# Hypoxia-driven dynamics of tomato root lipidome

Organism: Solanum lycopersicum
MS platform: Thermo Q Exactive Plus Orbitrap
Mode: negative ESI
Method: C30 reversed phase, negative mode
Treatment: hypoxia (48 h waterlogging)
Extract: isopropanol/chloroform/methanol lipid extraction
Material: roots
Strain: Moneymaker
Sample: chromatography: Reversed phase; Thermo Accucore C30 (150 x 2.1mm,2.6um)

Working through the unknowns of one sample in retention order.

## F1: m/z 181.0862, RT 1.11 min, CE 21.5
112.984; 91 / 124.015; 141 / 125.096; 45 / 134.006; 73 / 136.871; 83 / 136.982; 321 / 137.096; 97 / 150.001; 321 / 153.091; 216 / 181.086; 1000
Neutral losses: CO to 153.091, CO2 to 137.096. No confident formula. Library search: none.

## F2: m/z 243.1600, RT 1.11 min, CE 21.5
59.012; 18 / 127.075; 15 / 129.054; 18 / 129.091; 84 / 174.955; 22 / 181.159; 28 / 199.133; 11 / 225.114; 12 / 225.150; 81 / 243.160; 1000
Ion formula C13H23O4-; adduct and structure open.

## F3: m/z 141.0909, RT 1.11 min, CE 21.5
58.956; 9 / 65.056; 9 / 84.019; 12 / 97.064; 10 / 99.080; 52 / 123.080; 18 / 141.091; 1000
Neutral losses: H2O to 123.080, C2H2O to 99.080. No confident formula. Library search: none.

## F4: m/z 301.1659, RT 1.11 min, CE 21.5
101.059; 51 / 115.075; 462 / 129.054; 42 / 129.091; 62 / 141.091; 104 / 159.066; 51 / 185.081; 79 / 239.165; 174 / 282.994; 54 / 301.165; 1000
Ion formula probably C15H25O6-.

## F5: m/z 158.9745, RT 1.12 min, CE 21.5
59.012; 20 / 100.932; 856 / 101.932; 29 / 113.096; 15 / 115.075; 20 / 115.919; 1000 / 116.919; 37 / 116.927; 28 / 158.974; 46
Likely inorganic or metal-containing ion. Confidence 0.80.

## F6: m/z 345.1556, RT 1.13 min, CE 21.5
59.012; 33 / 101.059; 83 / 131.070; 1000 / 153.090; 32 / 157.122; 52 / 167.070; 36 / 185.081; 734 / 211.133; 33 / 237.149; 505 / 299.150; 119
Ion formula probably C16H25O8-. Confidence 0.77.
Peak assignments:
299.150 C15H23O6- loss of CH2O2
237.149 C14H21O3-
185.081 C9H13O4-

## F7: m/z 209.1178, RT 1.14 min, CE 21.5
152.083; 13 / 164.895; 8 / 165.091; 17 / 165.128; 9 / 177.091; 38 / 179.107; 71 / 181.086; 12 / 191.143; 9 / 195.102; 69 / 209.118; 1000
Neutral losses: C2H4 to 181.086, CH2O to 179.107, CH4O to 177.091, CO2 to 165.128. No confident formula. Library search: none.

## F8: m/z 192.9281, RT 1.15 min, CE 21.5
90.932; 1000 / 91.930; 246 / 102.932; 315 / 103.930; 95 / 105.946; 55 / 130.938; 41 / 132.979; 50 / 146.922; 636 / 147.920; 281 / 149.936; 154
Likely inorganic or metal-containing ion. Confidence 0.80. The spectrum may be mixed.
